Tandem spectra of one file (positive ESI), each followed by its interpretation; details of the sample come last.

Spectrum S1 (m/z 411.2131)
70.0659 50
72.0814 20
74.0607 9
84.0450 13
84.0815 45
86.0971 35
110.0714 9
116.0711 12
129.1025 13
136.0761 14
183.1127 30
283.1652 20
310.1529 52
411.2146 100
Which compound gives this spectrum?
Small ions: 136.0761 C8H10NO+, 129.1025 C6H13N2O+, 116.0711 C5H10NO2+, 110.0714 C5H8N3+, 86.0971 C5H12N+, 84.0815 C5H10N+, 84.0450 C4H6NO+, 74.0607 C3H8NO+, 72.0814 C4H10N+, 70.0659 C4H8N+. Formula: undetermined. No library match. It comes off at 2.1 min.

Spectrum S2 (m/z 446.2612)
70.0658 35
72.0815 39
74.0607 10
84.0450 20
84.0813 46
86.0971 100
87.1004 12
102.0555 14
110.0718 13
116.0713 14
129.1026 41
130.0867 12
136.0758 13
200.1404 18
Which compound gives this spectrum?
Small ions: 136.0758 C8H10NO+, 130.0867 C6H12NO2+, 129.1026 C6H13N2O+, 116.0713 C5H10NO2+, 110.0718 C5H8N3+, 102.0555 C4H8NO2+, 86.0971 C5H12N+, 84.0813 C5H10N+, 84.0450 C4H6NO+, 74.0607 C3H8NO+, 72.0815 C4H10N+, 70.0658 C4H8N+. Tentative formulas, best first: C19H36N5O7+, score 0.21. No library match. It comes off at 2.2 min.

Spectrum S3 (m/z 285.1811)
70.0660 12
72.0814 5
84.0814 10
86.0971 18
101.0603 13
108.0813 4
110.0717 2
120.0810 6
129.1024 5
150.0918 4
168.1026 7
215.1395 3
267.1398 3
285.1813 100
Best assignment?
Tentative composition C14H25N2O4+. It comes off at 2.2 min.
Peak assignments: 70.0660: C4H8N+; 72.0814: C4H10N+; 84.0814: C5H10N+; 86.0971: C5H12N+; 101.0603: C5H9O2+; 108.0813: C7H10N+; 120.0810: C8H10N+; 129.1024: C6H13N2O+; 150.0918: C9H12NO+; 168.1026: C9H14NO2+; 215.1395: C10H19N2O3+ loss of C4H6O; 285.1813: precursor

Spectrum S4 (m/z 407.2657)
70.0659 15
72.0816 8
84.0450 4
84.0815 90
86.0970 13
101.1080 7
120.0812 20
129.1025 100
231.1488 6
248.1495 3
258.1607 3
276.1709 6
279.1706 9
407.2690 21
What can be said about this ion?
Tentatively Lys-Phe-Leu, CC(C)CC(NC(=O)C(Cc1ccccc1)NC(=O)C(N)CCCCN)C(=O)O or a related isomer (C21H34N4O4, [M+H]+). It comes off at 2.2 min.
Peak assignments: 70.0659: C4H8N+; 72.0816: C4H10N+; 84.0450: C4H6NO+; 84.0815: C5H10N+; 86.0970: C5H12N+; 101.1080: C5H13N2+; 120.0812: C8H10N+; 129.1025: C6H13N2O+; 276.1709: C15H22N3O2+; 279.1706: C15H23N2O3+; 407.2690: precursor
Structure candidates for C21H34N4O4 [M+H]+, most likely first: Lys-Phe-Leu, CC(C)CC(NC(=O)C(Cc1ccccc1)NC(=O)C(N)CCCCN)C(=O)O 0.08; Lys-Phe-Ile, CCC(C)C(NC(=O)C(Cc1ccccc1)NC(=O)C(N)CCCCN)C(=O)O 0.05; not listed 0.87

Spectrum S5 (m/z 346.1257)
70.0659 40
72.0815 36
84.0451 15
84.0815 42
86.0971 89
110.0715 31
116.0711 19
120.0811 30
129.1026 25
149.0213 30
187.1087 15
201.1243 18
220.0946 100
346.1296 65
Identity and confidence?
Small ions: 129.1026 C6H13N2O+, 120.0811 C8H10N+, 116.0711 C5H10NO2+, 110.0715 C5H8N3+, 86.0971 C5H12N+, 84.0815 C5H10N+, 84.0451 C4H6NO+, 72.0815 C4H10N+, 70.0659 C4H8N+. Tentative formulas, best first: C14H24N3O3S2+, score 0.39. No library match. It comes off at 2.2 min.

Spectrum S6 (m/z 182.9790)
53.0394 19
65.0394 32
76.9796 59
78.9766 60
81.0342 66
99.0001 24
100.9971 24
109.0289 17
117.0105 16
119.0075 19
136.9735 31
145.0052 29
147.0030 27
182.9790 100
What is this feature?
Tentative composition C6H7Cl2O2+. The selected precursor is its M+2 isotope peak. It comes off at 2.2 min.

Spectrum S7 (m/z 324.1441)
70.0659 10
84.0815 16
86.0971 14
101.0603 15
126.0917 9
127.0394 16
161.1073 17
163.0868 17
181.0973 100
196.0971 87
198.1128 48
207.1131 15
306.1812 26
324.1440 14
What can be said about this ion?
Small ions: 161.1073 C10H13N2+, 127.0394 C6H7O3+, 126.0917 C7H12NO+, 101.0603 C5H9O2+, 86.0971 C5H12N+, 84.0815 C5H10N+, 70.0659 C4H8N+. Formula: undetermined. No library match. It comes off at 2.3 min.

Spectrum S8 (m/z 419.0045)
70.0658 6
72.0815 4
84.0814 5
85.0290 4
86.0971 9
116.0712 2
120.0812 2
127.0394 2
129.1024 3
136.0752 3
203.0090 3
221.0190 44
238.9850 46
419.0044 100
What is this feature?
Small ions: 129.1024 C6H13N2O+, 86.0971 C5H12N+, 85.0290 C4H5O2+, 84.0814 C5H10N+, 72.0815 C4H10N+, 70.0658 C4H8N+. Formula: undetermined. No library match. It comes off at 2.3 min.

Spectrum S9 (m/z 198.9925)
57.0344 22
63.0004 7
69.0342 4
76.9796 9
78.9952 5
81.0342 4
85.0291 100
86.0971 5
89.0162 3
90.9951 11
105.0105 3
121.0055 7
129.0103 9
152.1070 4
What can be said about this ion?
Tentative composition C6H9Cl2O3+. This ion alone may not settle the call. It comes off at 2.3 min.
Peak assignments: 57.0344: C3H5O+; 63.0004: C2H4Cl+; 69.0342: C4H5O+; 76.9796: C2H2ClO+; 78.9952: C2H4ClO+; 81.0342: C5H5O+; 85.0291: C4H5O2+; 90.9951: C3H4ClO+; 121.0055: C4H6ClO2+ loss of C2H3ClO; 129.0103: C6H6ClO+ loss of H3ClO2

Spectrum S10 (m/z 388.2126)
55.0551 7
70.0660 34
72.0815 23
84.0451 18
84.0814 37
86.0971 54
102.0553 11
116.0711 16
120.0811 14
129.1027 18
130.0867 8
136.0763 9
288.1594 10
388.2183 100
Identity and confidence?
Small ions: 136.0763 C8H10NO+, 130.0867 C6H12NO2+, 129.1027 C6H13N2O+, 120.0811 C8H10N+, 116.0711 C5H10NO2+, 102.0553 C4H8NO2+, 86.0971 C5H12N+, 84.0814 C5H10N+, 84.0451 C4H6NO+, 72.0815 C4H10N+. Formula: undetermined. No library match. It comes off at 2.3 min.

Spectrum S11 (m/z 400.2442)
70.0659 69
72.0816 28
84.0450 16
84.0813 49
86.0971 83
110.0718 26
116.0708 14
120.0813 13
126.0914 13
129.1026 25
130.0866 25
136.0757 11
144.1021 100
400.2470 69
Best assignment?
Tentative composition C19H34N3O6+. It comes off at 2.3 min.
Peak assignments: 70.0659: C4H8N+; 72.0816: C4H10N+; 84.0450: C4H6NO+; 84.0813: C5H10N+; 86.0971: C5H12N+; 110.0718: C5H8N3+; 116.0708: C5H10NO2+; 120.0813: C8H10N+; 126.0914: C7H12NO+; 129.1026: C6H13N2O+; 130.0866: C6H12NO2+; 136.0757: C8H10NO+; 144.1021: C7H14NO2+; 400.2470: precursor

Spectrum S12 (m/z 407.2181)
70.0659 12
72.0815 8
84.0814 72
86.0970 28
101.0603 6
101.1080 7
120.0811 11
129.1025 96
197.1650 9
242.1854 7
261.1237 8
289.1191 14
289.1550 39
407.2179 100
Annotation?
Small ions: 129.1025 C6H13N2O+, 120.0811 C8H10N+, 101.1080 C5H13N2+, 101.0603 C5H9O2+, 86.0970 C5H12N+, 84.0814 C5H10N+, 72.0815 C4H10N+, 70.0659 C4H8N+. Tentative formulas, best first: C21H31N2O6+, score 0.43. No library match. It comes off at 2.3 min.

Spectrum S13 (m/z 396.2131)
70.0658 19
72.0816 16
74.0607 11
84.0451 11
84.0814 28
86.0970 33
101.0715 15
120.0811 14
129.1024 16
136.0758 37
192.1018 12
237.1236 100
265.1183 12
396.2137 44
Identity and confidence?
Tentatively Thr-Tyr-Ile, CCC(C)C(NC(=O)C(Cc1ccc(O)cc1)NC(=O)C(N)C(C)O)C(=O)O or a related isomer (C19H29N3O6, [M+H]+). It comes off at 2.3 min.
Peak assignments: 70.0658: C4H8N+; 72.0816: C4H10N+; 74.0607: C3H8NO+; 84.0451: C4H6NO+; 84.0814: C5H10N+; 86.0970: C5H12N+; 101.0715: C4H9N2O+; 120.0811: C8H10N+; 129.1024: C6H13N2O+; 136.0758: C8H10NO+; 192.1018: C11H14NO2+; 237.1236: C12H17N2O3+; 265.1183: C13H17N2O4+; 396.2137: precursor

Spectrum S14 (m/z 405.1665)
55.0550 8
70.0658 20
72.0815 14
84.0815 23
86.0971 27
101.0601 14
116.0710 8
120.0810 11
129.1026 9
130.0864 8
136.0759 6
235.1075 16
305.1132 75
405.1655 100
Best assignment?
Small ions: 136.0759 C8H10NO+, 130.0864 C6H12NO2+, 129.1026 C6H13N2O+, 120.0810 C8H10N+, 116.0710 C5H10NO2+, 101.0601 C5H9O2+, 86.0971 C5H12N+, 84.0815 C5H10N+, 72.0815 C4H10N+, 70.0658 C4H8N+, 55.0550 C4H7+. Tentative formulas, best first: C20H25N2O7+, score 0.14. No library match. It comes off at 2.3 min.

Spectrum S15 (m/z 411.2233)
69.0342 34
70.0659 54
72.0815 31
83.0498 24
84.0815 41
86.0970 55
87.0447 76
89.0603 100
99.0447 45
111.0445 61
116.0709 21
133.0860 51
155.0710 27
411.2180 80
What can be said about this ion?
Small ions: 155.0710 C8H11O3+, 133.0860 C6H13O3+, 116.0709 C5H10NO2+, 111.0445 C6H7O2+, 99.0447 C5H7O2+, 89.0603 C4H9O2+, 87.0447 C4H7O2+, 86.0970 C5H12N+, 84.0815 C5H10N+, 83.0498 C5H7O+, 72.0815 C4H10N+, 70.0659 C4H8N+, 69.0342 C4H5O+. Formula: undetermined. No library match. It comes off at 2.3 min.

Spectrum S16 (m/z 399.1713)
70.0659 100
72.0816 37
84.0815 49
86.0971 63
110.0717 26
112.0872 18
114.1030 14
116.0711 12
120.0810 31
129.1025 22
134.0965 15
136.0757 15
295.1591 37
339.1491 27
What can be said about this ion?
Small ions: 134.0965 C9H12N+, 129.1025 C6H13N2O+, 120.0810 C8H10N+, 116.0711 C5H10NO2+, 114.1030 C5H12N3+, 112.0872 C5H10N3+, 110.0717 C5H8N3+, 86.0971 C5H12N+, 84.0815 C5H10N+, 72.0816 C4H10N+, 70.0659 C4H8N+. Formula: undetermined. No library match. It comes off at 2.3 min.

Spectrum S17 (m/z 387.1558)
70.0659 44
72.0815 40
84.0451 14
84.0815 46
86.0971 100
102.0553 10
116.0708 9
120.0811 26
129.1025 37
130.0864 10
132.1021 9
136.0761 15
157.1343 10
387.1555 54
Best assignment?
Tentative formulas, best first: C20H23N2O6+, score 0.66. The first would be C20H22N2O6 as [M+H]+. If C20H23N2O6+: main product ions: 157.1343 C8H17N2O+, 136.0761 C8H10NO+, 132.1021 C6H14NO2+, 130.0864 C6H12NO2+, 129.1025 C6H13N2O+, 120.0811 C8H10N+, 116.0708 C5H10NO2+, 102.0553 C4H8NO2+, 86.0971 C5H12N+, 84.0815 C5H10N+, 84.0451 C4H6NO+, 72.0815 C4H10N+, 70.0659 C4H8N+. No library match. It comes off at 2.3 min.

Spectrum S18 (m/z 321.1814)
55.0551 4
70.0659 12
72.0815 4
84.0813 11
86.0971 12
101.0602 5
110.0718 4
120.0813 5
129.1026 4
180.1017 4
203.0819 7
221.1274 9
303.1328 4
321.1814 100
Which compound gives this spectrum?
Tentative composition C17H25N2O4+. It comes off at 2.4 min.
Peak assignments: 55.0551: C4H7+; 70.0659: C4H8N+; 72.0815: C4H10N+; 84.0813: C5H10N+; 86.0971: C5H12N+; 101.0602: C5H9O2+; 120.0813: C8H10N+; 129.1026: C6H13N2O+; 180.1017: C10H14NO2+; 203.0819: C11H11N2O2+; 321.1814: precursor

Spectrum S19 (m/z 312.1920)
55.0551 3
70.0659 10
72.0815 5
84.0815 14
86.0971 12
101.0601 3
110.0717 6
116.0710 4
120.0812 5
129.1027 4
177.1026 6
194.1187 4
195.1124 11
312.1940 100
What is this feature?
Tentative composition C15H26N3O4+. This ion alone may not settle the call. It comes off at 2.4 min.
Peak assignments: 55.0551: C4H7+; 70.0659: C4H8N+; 72.0815: C4H10N+; 84.0815: C5H10N+; 86.0971: C5H12N+; 101.0601: C5H9O2+; 110.0717: C5H8N3+; 116.0710: C5H10NO2+; 120.0812: C8H10N+; 129.1027: C6H13N2O+; 177.1026: C10H13N2O+; 194.1187: C11H16NO2+; 312.1940: precursor

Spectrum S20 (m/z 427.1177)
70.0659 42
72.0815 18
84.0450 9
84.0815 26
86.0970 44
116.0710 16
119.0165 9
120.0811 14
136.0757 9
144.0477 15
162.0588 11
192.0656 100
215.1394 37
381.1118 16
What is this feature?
Tentative formulas, best first: C18H23N2O8S+, score 0.53. The first would be C18H22N2O8S as [M+H]+. If C18H23N2O8S+: peaks explained: 381.1118 C17H21N2O6S+, 215.1394 C10H19N2O3+, 192.0656 C10H10NO3+, 162.0588 C6H12NO2S+, 144.0477 C6H10NOS+, 136.0757 C8H10NO+, 120.0811 C8H10N+, 119.0165 C4H7O2S+, 116.0710 C5H10NO2+, 86.0970 C5H12N+, 84.0815 C5H10N+, 84.0450 C4H6NO+, 72.0815 C4H10N+, 70.0659 C4H8N+. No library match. It comes off at 2.4 min.

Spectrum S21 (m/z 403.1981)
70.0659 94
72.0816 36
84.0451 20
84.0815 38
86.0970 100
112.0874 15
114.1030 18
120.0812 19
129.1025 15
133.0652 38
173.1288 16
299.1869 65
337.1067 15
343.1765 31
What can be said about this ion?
Small ions: 173.1288 C8H17N2O2+, 129.1025 C6H13N2O+, 120.0812 C8H10N+, 114.1030 C5H12N3+, 112.0874 C5H10N3+, 86.0970 C5H12N+, 84.0815 C5H10N+, 84.0451 C4H6NO+, 72.0816 C4H10N+, 70.0659 C4H8N+. Tentative formulas, best first: C20H27N4O5+, score 0.46. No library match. It comes off at 2.4 min.

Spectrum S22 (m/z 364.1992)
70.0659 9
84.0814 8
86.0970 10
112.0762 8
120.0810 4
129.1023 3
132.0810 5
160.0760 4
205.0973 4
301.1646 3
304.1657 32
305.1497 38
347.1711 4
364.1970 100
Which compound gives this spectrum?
Small ions: 132.0810 C9H10N+, 129.1023 C6H13N2O+, 120.0810 C8H10N+, 112.0762 C6H10NO+, 86.0970 C5H12N+, 84.0814 C5H10N+, 70.0659 C4H8N+. Tentative formulas, best first: C17H26N5O4+, score 0.40. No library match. It comes off at 2.4 min.

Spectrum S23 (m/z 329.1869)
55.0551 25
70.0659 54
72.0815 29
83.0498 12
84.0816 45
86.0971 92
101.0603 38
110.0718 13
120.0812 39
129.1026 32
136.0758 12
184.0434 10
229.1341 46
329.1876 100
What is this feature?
Small ions: 136.0758 C8H10NO+, 129.1026 C6H13N2O+, 120.0812 C8H10N+, 110.0718 C5H8N3+, 101.0603 C5H9O2+, 86.0971 C5H12N+, 84.0816 C5H10N+, 83.0498 C5H7O+, 72.0815 C4H10N+, 70.0659 C4H8N+. Tentative formulas, best first: C19H25N2O3+, score 0.26. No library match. It comes off at 2.5 min.

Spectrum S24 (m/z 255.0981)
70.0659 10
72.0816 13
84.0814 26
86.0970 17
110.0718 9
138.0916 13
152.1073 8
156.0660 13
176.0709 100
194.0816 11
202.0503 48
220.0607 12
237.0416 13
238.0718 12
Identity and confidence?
Tentative composition C11H15N2O5+. It comes off at 2.5 min.
Peak assignments: 70.0659: C4H8N+; 72.0816: C4H10N+; 84.0814: C5H10N+; 86.0970: C5H12N+; 138.0916: C8H12NO+; 152.1073: C9H14NO+; 156.0660: C7H10NO3+ loss of C4H5NO2; 176.0709: C10H10NO2+ loss of CH5NO3; 194.0816: C10H12NO3+ loss of CH3NO2; 202.0503: C11H8NO3+ loss of 2 H2O + NH3; 220.0607: C11H10NO4+ loss of H2O + NH3; 238.0718: C11H12NO5+ loss of NH3

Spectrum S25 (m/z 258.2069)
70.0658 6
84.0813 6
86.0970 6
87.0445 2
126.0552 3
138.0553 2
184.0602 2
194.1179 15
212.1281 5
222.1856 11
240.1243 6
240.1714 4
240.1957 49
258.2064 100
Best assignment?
Tentative composition C14H28NO3+. A better scan would help confirm this. It comes off at 2.5 min.
Peak assignments: 70.0658: C4H8N+; 84.0813: C5H10N+; 86.0970: C5H12N+; 126.0552: C6H8NO2+; 222.1856: C14H24NO+ loss of 2 H2O; 240.1957: C14H26NO2+ loss of H2O; 258.2064: precursor

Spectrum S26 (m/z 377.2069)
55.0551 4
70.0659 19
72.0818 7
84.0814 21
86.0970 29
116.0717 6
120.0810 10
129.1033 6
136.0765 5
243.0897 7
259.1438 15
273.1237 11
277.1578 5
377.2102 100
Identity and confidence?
Small ions: 136.0765 C8H10NO+, 120.0810 C8H10N+, 86.0970 C5H12N+, 84.0814 C5H10N+, 70.0659 C4H8N+. Tentative formulas, best first: C20H29N2O5+, score 0.27. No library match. It comes off at 2.5 min.

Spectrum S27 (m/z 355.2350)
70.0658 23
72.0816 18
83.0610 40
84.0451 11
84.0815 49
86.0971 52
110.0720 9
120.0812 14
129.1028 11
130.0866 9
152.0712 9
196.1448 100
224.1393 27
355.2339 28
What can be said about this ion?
Small ions: 152.0712 C8H10NO2+, 130.0866 C6H12NO2+, 129.1028 C6H13N2O+, 120.0812 C8H10N+, 110.0720 C5H8N3+, 86.0971 C5H12N+, 84.0815 C5H10N+, 84.0451 C4H6NO+, 83.0610 C4H7N2+, 72.0816 C4H10N+, 70.0658 C4H8N+. Formula: undetermined. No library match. It comes off at 2.5 min.

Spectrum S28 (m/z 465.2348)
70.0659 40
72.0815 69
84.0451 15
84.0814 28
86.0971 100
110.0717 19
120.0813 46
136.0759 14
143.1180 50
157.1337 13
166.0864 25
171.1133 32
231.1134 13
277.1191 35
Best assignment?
Tentative composition C22H33N4O7+. This ion alone may not settle the call. It comes off at 2.5 min.
Peak assignments: 70.0659: C4H8N+; 72.0815: C4H10N+; 84.0451: C4H6NO+; 84.0814: C5H10N+; 86.0971: C5H12N+; 110.0717: C5H8N3+; 120.0813: C8H10N+; 136.0759: C8H10NO+; 143.1180: C7H15N2O+; 157.1337: C8H17N2O+; 166.0864: C9H12NO2+; 171.1133: C8H15N2O2+; 231.1134: C13H15N2O2+; 277.1191: C14H17N2O4+

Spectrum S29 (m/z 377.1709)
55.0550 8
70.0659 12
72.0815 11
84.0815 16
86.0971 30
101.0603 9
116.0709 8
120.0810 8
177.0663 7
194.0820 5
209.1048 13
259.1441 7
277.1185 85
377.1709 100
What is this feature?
Tentative formulas, best first: C19H25N2O6+, score 0.86. The first would be C19H24N2O6 as [M+H]+. If C19H25N2O6+: assigned ions: 277.1185 C14H17N2O4+, 259.1441 C15H19N2O2+, 194.0820 C10H12NO3+, 177.0663 C9H9N2O2+, 120.0810 C8H10N+, 116.0709 C5H10NO2+, 101.0603 C5H9O2+, 86.0971 C5H12N+, 84.0815 C5H10N+, 72.0815 C4H10N+, 70.0659 C4H8N+, 55.0550 C4H7+. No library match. It comes off at 2.5 min.

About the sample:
Source: Homo sapiens
Mass spectrometer: Q Exactive
Time: visit T1
Extract: methanol-water (1:1)
Clinical group: rheumatoid arthritis
Treatment: anti-inflammatory diet
Method: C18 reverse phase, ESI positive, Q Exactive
Material: feces
Dataset: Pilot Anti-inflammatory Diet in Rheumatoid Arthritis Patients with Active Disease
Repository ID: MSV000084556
